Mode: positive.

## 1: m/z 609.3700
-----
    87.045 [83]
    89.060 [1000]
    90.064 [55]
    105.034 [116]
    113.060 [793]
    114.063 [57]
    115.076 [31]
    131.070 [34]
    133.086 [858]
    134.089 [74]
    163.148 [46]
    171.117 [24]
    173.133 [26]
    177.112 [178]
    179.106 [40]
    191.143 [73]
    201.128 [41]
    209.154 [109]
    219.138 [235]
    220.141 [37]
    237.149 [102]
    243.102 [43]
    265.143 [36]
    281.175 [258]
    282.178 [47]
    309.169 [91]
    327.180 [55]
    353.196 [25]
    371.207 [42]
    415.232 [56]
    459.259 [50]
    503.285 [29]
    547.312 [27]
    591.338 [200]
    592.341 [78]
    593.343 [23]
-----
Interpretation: Low-mass fragments fit 113.060 C6H9O2+, 89.060 C4H9O2+, 87.045 C4H7O2+. No confident formula. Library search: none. Retention 12.9 min.

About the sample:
Species: Theonella swinhoei
Acquired on: Q Exactive
Strain: yellow chemotype
Study: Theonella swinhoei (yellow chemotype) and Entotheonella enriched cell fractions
